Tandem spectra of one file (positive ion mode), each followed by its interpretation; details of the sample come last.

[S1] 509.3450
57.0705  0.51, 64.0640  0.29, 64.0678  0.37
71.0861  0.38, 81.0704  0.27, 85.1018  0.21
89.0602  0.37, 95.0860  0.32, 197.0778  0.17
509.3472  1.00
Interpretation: Fragments with one fitting formula: 95.0860 C7H11+, 89.0602 C4H9O2+, 85.1018 C6H13+, 81.0704 C6H9+, 71.0861 C5H11+. Often a marker: 89.0602 (polyethylene glycol unit); isomers are possible. RT = 7.7 min

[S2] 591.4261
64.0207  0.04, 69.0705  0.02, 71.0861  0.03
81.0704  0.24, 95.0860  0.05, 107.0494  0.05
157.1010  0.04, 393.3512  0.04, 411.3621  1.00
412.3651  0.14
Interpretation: Fragments with one fitting formula: 107.0494 C7H7O+, 81.0704 C6H9+. RT = 7.7 min

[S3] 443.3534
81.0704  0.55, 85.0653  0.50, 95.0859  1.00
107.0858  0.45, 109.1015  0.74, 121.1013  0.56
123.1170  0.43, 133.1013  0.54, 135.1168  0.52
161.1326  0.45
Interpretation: Fragments with one fitting formula: 133.1013 C10H13+, 121.1013 C9H13+, 109.1015 C8H13+, 95.0859 C7H11+, 81.0704 C6H9+. RT = 7.8 min

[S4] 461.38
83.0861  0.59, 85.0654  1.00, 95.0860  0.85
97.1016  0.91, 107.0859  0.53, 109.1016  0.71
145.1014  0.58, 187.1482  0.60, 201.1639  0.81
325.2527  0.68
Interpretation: Fragments with one fitting formula: 109.1016 C8H13+, 97.1016 C7H13+, 95.0860 C7H11+, 85.0654 C5H9O+, 83.0861 C6H11+. RT = 7.8 min

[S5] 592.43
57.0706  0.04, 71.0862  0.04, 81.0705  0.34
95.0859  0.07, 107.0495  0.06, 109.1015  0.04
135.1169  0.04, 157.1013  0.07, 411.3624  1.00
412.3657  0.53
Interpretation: Tentatively CCC(CCC(C)C1CCC2C3C(=O)C=C4CC(OC5OC(CO)C(O)C(O)C5O)CCC4(C)C3CCC12C)C(C)C or a related isomer (C35H58O7, [M+H]+). What was isolated is the M+1 isotope of that ion. Confidence 0.50. RT = 7.8 min

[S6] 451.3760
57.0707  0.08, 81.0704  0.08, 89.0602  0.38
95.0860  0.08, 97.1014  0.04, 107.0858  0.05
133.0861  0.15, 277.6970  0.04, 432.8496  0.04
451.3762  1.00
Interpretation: Fragments with one fitting formula: 133.0861 C6H13O3+, 107.0858 C8H11+, 95.0860 C7H11+, 89.0602 C4H9O2+, 81.0704 C6H9+. Often a marker: 133.0861 (polyethylene glycol unit), 89.0602 (polyethylene glycol unit); isomers are possible. RT = 7.8 min

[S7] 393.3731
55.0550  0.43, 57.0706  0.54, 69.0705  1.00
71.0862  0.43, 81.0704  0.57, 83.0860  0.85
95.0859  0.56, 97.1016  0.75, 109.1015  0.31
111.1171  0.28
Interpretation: Fragments with one fitting formula: 109.1015 C8H13+, 97.1016 C7H13+, 95.0859 C7H11+, 83.0860 C6H11+, 81.0704 C6H9+. RT = 7.8 min

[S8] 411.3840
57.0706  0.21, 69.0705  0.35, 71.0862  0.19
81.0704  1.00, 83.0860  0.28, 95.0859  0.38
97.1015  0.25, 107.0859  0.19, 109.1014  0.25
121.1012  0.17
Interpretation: Fragments with one fitting formula: 109.1014 C8H13+, 97.1015 C7H13+, 95.0859 C7H11+, 83.0860 C6H11+, 81.0704 C6H9+. RT = 7.8 min

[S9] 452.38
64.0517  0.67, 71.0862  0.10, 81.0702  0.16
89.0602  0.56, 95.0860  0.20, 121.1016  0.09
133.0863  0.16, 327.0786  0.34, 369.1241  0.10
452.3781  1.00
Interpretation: Fragments with one fitting formula: 133.0863 C6H13O3+, 121.1016 C9H13+, 95.0860 C7H11+, 89.0602 C4H9O2+, 81.0702 C6H9+. Often a marker: 133.0863 (polyethylene glycol unit), 89.0602 (polyethylene glycol unit); isomers are possible. RT = 7.8 min

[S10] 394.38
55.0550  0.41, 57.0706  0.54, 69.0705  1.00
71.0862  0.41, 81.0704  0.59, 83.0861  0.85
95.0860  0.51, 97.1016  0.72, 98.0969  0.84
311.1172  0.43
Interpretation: Fragments with one fitting formula: 98.0969 C6H12N+, 97.1016 C7H13+, 95.0860 C7H11+, 83.0861 C6H11+, 81.0704 C6H9+. RT = 7.8 min

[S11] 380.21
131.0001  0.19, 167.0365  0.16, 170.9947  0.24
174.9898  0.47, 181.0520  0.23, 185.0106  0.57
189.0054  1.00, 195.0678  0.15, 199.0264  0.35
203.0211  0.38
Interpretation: Reads as metal adduct ion. Confidence 0.87. RT = 7.8 min

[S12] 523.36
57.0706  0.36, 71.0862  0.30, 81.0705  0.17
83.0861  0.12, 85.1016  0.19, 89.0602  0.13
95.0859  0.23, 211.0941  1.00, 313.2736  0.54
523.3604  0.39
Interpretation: Fragments with one fitting formula: 95.0859 C7H11+, 89.0602 C4H9O2+, 85.1016 C6H13+, 83.0861 C6H11+, 81.0705 C6H9+. RT = 7.8 min

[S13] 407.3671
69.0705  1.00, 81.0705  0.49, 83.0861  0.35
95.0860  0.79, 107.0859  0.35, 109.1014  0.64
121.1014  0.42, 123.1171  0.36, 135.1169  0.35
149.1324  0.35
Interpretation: Fragments with one fitting formula: 135.1169 C10H15+, 123.1171 C9H15+, 121.1014 C9H13+, 109.1014 C8H13+, 95.0860 C7H11+. RT = 7.8 min

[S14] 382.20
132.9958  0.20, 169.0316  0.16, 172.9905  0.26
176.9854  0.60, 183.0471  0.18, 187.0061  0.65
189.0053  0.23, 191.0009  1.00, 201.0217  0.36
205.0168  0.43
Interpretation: No confident match or formula. RT = 7.8 min

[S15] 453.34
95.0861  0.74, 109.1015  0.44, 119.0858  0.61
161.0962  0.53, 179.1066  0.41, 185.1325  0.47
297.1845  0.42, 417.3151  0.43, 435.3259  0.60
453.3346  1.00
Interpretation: Fragments with one fitting formula: 119.0858 C9H11+, 109.1015 C8H13+, 95.0861 C7H11+. RT = 7.8 min

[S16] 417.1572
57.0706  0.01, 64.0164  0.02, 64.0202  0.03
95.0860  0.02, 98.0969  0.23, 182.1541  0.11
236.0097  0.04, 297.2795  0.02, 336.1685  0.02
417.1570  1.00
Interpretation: Fragments with one fitting formula: 98.0969 C6H12N+, 95.0860 C7H11+. RT = 7.8 min

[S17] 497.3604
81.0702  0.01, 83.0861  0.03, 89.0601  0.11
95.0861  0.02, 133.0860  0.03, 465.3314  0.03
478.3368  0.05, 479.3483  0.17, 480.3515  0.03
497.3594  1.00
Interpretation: Fragments with one fitting formula: 133.0860 C6H13O3+, 95.0861 C7H11+, 89.0601 C4H9O2+, 83.0861 C6H11+, 81.0702 C6H9+. Often a marker: 133.0860 (polyethylene glycol unit), 89.0601 (polyethylene glycol unit); isomers are possible. RT = 7.8 min

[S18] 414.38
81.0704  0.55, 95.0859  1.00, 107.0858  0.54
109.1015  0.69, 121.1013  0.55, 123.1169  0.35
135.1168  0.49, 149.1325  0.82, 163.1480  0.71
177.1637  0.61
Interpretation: Fragments with one fitting formula: 163.1480 C12H19+, 149.1325 C11H17+, 121.1013 C9H13+, 109.1015 C8H13+, 95.0859 C7H11+. RT = 7.8 min

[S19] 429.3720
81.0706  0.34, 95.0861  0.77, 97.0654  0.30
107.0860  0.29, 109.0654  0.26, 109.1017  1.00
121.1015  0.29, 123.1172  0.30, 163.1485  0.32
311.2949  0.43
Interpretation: Fragments with one fitting formula: 163.1485 C12H19+, 123.1172 C9H15+, 109.1017 C8H13+, 97.0654 C6H9O+, 95.0861 C7H11+. RT = 7.8 min

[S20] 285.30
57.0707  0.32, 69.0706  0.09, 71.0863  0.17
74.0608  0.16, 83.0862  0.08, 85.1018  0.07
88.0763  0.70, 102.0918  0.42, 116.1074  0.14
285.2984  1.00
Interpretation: No annotation. RT = 7.8 min

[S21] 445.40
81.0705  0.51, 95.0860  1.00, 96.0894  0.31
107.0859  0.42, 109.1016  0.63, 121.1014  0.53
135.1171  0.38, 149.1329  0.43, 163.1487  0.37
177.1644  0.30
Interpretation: Fragments with one fitting formula: 149.1329 C11H17+, 121.1014 C9H13+, 109.1016 C8H13+, 107.0859 C8H11+, 95.0860 C7H11+. RT = 7.8 min

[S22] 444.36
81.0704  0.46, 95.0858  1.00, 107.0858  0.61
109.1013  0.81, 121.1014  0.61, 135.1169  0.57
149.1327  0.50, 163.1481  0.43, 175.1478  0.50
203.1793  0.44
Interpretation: Fragments with one fitting formula: 135.1169 C10H15+, 121.1014 C9H13+, 109.1013 C8H13+, 107.0858 C8H11+, 95.0858 C7H11+. RT = 7.9 min

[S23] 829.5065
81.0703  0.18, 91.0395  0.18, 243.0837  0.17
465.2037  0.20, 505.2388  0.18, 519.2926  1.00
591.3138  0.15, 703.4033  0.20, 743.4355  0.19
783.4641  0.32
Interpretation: Fragments with one fitting formula: 91.0395 C3H7O3+, 81.0703 C6H9+. RT = 7.9 min

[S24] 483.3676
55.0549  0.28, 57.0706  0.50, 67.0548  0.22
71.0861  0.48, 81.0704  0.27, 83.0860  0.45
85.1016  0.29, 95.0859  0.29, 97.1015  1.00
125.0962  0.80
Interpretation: Fragments with one fitting formula: 125.0962 C8H13O+, 97.1015 C7H13+, 95.0859 C7H11+, 83.0860 C6H11+, 71.0861 C5H11+. RT = 7.9 min

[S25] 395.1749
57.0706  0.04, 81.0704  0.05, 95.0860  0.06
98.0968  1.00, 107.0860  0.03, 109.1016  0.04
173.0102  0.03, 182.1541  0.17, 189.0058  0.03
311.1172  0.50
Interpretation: Fragments with one fitting formula: 98.0968 C6H12N+, 95.0860 C7H11+. RT = 7.9 min

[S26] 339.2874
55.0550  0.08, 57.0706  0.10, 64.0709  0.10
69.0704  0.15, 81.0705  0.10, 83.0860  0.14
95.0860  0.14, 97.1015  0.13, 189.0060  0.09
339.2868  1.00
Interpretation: Fragments with one fitting formula: 97.1015 C7H13+, 95.0860 C7H11+, 83.0860 C6H11+, 81.0705 C6H9+, 69.0704 C5H9+. RT = 7.9 min

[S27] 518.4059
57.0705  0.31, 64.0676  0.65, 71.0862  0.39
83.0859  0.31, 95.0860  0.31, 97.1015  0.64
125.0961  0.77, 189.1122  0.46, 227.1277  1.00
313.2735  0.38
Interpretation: Fragments with one fitting formula: 125.0961 C8H13O+, 97.1015 C7H13+, 95.0860 C7H11+, 83.0859 C6H11+. RT = 7.9 min

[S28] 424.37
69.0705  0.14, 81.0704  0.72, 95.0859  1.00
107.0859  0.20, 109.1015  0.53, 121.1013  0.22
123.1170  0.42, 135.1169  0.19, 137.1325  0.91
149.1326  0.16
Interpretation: Fragments with one fitting formula: 137.1325 C10H17+, 123.1170 C9H15+, 109.1015 C8H13+, 95.0859 C7H11+, 81.0704 C6H9+. RT = 7.9 min

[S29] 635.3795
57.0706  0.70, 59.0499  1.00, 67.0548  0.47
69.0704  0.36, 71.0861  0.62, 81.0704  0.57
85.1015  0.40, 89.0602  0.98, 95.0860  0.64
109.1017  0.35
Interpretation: Fragments with one fitting formula: 95.0860 C7H11+, 89.0602 C4H9O2+, 85.1015 C6H13+, 81.0704 C6H9+, 71.0861 C5H11+. Often a marker: 89.0602 (polyethylene glycol unit); isomers are possible. RT = 7.9 min

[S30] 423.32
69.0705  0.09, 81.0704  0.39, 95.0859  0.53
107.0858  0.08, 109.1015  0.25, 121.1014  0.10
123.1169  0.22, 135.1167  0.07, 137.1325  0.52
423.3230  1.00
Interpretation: Fragments with one fitting formula: 137.1325 C10H17+, 123.1169 C9H15+, 109.1015 C8H13+, 95.0859 C7H11+, 81.0704 C6H9+. RT = 7.9 min

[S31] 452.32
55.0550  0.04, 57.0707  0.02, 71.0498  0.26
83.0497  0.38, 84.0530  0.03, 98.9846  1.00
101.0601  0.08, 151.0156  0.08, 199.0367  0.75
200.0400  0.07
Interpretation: Fragments with one fitting formula: 101.0601 C5H9O2+, 83.0497 C5H7O+. RT = 7.9 min

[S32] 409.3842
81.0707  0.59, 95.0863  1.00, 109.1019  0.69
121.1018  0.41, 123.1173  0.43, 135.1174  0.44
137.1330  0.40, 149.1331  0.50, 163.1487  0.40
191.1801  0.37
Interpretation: Fragments with one fitting formula: 163.1487 C12H19+, 149.1331 C11H17+, 135.1174 C10H15+, 123.1173 C9H15+, 121.1018 C9H13+. RT = 7.9 min

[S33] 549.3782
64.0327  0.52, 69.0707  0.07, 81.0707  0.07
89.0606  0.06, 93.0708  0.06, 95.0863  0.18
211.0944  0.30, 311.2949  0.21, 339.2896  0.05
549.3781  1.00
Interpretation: No confident match or formula. RT = 7.9 min

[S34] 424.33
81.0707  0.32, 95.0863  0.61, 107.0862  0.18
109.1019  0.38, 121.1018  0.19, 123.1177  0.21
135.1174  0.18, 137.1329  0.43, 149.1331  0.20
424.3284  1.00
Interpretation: Fragments with one fitting formula: 149.1331 C11H17+, 137.1329 C10H17+, 135.1174 C10H15+, 121.1018 C9H13+. RT = 7.9 min

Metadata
Sample origin: Euphorbiaceae
Acquired on: Q-Exactive Plus
Preparation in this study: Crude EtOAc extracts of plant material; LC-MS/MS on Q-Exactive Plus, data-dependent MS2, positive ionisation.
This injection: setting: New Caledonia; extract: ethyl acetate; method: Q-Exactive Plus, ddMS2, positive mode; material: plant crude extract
Study: New Caledonian Euphorbiaceae part2
MassIVE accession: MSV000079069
